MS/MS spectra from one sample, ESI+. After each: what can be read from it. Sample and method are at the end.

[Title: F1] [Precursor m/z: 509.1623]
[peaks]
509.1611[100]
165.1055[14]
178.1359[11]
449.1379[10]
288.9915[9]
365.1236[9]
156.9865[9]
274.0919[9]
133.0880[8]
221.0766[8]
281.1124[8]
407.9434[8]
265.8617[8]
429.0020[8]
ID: Ion formula probably C22H30NaO12+. A better scan would help confirm this. It comes off at 2.4 min.

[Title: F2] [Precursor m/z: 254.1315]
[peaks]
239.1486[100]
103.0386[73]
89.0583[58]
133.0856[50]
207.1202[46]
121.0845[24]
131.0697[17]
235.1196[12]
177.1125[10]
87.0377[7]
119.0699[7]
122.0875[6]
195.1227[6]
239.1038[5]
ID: Likely magnesium adduct ion: MgC8H21N3O3Na+. It comes off at 2.1 min.

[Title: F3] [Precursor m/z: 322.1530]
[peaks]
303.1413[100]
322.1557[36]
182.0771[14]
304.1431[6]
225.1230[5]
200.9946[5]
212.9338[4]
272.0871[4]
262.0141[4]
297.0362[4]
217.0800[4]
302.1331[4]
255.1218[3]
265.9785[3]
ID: Ion formula probably C19H20N3O2+. A better scan would help confirm this. It comes off at 2.2 min.

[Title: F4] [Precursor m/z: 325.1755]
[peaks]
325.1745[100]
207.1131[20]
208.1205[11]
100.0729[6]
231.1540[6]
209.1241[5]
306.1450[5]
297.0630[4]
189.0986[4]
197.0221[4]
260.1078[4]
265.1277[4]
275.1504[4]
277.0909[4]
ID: Candidate ion formulas, none certain: C16H25N2O5+ (48% of fragment height). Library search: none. It comes off at 2.4 min.

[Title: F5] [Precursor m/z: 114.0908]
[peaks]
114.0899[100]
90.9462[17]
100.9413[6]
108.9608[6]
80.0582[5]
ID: Ion formula probably C6H12NO+. A better scan would help confirm this. It comes off at 1.8 min.

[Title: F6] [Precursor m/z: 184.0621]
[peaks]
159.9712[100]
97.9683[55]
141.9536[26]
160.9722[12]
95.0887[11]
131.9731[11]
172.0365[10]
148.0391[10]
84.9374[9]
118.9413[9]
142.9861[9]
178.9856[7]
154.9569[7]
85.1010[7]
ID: No formula scored well. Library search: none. It comes off at 0.7 min.

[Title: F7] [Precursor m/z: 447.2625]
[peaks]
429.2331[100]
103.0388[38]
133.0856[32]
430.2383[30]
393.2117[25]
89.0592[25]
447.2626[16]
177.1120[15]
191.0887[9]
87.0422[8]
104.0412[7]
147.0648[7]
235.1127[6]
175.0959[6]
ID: Fragments with one fitting formula: 103.0388 C4H7O3+, 89.0592 C4H9O2+. No formula scored well. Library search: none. It comes off at 2.7 min.

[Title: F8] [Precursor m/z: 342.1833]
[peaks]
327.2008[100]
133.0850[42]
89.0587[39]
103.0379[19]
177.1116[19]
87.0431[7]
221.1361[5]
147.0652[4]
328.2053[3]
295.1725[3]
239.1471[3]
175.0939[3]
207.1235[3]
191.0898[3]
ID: Likely magnesium adduct ion: MgC18H28N3S+. It comes off at 2.5 min.

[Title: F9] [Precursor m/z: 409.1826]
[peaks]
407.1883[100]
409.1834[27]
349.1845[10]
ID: Ion formula probably C16H34KO9+. Another ion of the same compound would help confirm this. Much of the strong signal is not assigned to this ion. It comes off at 2.6 min.

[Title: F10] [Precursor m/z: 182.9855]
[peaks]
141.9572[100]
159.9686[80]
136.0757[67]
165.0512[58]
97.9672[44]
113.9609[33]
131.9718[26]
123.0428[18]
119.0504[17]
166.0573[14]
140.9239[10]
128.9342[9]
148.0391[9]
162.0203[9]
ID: Reads as inorganic or metal-containing ion. It comes off at 0.6 min.

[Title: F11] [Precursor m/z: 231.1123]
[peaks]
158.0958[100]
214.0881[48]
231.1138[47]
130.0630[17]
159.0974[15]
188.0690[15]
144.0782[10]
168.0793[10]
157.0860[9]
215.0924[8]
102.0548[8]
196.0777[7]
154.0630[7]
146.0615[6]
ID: [M+H]+ of C13H14N2O2, probably Tetrahydroharman-3-carboxylic acid, CC1NC(C(=O)O)Cc2c1[nH]c1ccccc21. Class: Harmala alkaloids. A better scan would help confirm this. It comes off at 2.4 min.
Fragment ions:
- m/z 102.0548 C4H8NO2+
- m/z 158.0958 C11H12N+ (loss of C2H3NO2)
- m/z 168.0793 C12H10N+ (loss of CH5NO2)
- m/z 188.0690 C11H10NO2+ (loss of C2H5N)
- m/z 231.1138 C13H15N2O2+ (precursor)
Ranked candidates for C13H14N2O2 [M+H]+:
- Tetrahydroharman-3-carboxylic acid, CC1NC(C(=O)O)Cc2c1[nH]c1ccccc21 0.80
- none of these 0.20

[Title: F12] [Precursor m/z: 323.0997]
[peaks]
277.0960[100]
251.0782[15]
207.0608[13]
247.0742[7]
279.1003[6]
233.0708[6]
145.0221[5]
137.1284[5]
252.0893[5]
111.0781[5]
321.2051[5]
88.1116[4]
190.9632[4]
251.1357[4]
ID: Ion formula probably C11H20N2O7P+. A better scan would help confirm this. It comes off at 2.1 min.

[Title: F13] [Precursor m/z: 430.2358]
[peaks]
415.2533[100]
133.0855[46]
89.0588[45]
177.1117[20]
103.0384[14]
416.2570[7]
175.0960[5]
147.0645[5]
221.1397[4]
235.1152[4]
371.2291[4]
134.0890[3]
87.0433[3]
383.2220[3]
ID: Fragments with one fitting formula: 103.0384 C4H7O3+, 89.0588 C4H9O2+. No formula scored well. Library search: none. It comes off at 2.7 min.

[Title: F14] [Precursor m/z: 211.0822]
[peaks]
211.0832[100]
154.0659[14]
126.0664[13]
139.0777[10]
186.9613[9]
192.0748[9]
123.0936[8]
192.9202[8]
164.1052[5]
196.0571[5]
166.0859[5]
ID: Ion formula probably C8H11N4O3+. It comes off at 2.2 min.

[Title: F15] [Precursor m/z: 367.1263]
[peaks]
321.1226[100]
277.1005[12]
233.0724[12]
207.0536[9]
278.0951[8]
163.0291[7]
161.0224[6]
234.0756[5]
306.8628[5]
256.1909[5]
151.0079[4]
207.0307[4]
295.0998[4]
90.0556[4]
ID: Ion formula probably C20H19N2O5+. A better scan would help confirm this. It comes off at 2.3 min.
Fragment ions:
- m/z 90.0556 C3H8NO2+
- m/z 161.0224 C9H5O3+
- m/z 207.0536 C13H7N2O+
- m/z 321.1226 C19H17N2O3+ (loss of CH2O2)

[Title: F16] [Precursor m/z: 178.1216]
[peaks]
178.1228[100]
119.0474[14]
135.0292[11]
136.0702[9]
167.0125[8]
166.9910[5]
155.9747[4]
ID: Composition C11H16NO+; not identified further. A better scan would help confirm this. It comes off at 1.8 min.

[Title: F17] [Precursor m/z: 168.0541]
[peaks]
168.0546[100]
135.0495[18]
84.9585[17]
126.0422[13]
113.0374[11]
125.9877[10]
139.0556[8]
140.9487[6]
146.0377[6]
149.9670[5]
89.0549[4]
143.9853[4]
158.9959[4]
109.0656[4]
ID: Neutral losses: C2H2O to 126.0422. No formula scored well. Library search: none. It comes off at 2.4 min.

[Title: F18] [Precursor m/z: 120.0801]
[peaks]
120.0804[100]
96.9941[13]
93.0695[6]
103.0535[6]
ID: Composition C8H10N+; not identified further. A better scan would help confirm this. It comes off at 0.9 min.

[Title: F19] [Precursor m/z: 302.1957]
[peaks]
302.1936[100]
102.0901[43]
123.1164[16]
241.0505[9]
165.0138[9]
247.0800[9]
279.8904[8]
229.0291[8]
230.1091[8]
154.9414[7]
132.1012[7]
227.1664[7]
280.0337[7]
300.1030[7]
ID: Ion formula probably C15H28NO5+. It comes off at 2.0 min.

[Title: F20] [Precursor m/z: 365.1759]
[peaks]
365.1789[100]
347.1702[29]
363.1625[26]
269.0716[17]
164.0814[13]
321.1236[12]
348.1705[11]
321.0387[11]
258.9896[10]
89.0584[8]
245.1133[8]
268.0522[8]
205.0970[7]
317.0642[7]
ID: Ion formula probably C21H22FN4O+. A better scan would help confirm this. It comes off at 2.4 min.

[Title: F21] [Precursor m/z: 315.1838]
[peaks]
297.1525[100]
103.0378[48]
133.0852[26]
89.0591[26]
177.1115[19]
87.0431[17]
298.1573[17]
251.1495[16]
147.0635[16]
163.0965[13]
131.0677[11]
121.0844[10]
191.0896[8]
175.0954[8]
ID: Likely magnesium adduct ion: MgC15H31O3S+. It comes off at 2.4 min.

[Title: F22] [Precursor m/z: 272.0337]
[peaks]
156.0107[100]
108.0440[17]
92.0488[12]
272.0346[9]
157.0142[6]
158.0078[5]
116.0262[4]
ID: [M+H]+ of C9H10N4O2S2; best candidate, uncertain: sulfamethizole, Cc1nnc(NS(=O)(=O)c2ccc(N)cc2)s1. The selected precursor is its M+1 isotope peak. It comes off at 2.7 min.

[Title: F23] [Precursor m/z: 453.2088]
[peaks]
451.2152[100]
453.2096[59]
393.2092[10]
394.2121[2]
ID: Ion formula probably C24H31F2O6+. A better scan would help confirm this. Much of the strong signal is not assigned to this ion. It comes off at 2.7 min.

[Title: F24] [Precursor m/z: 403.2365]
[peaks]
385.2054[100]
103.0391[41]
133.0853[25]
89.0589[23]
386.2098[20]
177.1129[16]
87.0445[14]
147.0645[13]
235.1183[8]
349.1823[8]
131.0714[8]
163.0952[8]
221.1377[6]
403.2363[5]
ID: Likely magnesium adduct ion: MgC14H36N4O6Na+. It comes off at 2.6 min.

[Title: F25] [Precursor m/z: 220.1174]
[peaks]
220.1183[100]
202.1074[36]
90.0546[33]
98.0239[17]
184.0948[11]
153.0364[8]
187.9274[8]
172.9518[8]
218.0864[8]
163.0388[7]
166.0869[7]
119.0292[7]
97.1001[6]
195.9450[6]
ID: Ion C9H18NO5+, likely [M+H]+ of C9H17NO5; structure open. It comes off at 1.2 min.
Fragment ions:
- m/z 90.0546 C3H8NO2+
- m/z 97.1001 C7H13+
- m/z 98.0239 C4H4NO2+
- m/z 166.0869 C9H12NO2+ (loss of 3 H2O)
- m/z 202.1074 C9H16NO4+ (loss of H2O)
- m/z 220.1183 C9H18NO5+ (precursor)
Ranked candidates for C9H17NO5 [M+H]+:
- pantothenic acid, CC(C)(CO)C(O)C(=O)NCCC(=O)O 0.43
- Hyacinthacine c4, CC1C(O)C(O)C2C(O)C(O)C(CO)N12 0.12
- none of these 0.45

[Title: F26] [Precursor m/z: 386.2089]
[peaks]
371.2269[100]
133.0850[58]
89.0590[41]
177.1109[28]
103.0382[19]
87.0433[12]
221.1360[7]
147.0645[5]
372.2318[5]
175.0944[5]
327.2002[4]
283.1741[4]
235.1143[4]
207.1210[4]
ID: Likely magnesium adduct ion: MgC13H34N2O9+. It comes off at 2.6 min.

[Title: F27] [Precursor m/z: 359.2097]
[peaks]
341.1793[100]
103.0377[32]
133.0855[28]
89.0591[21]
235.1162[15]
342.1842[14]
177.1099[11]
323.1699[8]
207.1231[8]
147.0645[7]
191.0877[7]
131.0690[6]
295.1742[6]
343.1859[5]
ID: Likely magnesium adduct ion: MgC17H35O4S+. It comes off at 2.5 min.

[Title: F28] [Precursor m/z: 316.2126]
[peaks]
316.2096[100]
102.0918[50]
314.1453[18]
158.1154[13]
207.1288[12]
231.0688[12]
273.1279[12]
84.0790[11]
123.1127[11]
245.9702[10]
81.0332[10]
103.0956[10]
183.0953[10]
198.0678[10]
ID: Composition C16H30NO5+; not identified further. A better scan would help confirm this. It comes off at 2.5 min.

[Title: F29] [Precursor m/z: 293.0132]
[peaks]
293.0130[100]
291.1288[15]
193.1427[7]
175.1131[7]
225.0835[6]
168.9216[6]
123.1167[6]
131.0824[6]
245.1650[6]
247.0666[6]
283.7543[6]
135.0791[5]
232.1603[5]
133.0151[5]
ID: Composition C9H10N4NaO2S2+; not identified further. Another ion of the same compound would help confirm this. It comes off at 2.6 min.

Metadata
Organism or sample type: Homo sapiens
Acquired on: maXis
Study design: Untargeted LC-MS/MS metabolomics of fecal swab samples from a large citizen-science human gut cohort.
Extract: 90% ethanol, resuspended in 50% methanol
Clinical group: healthy
Material: feces
Data set: AmericanGut3K dataset
Keywords: Fecal
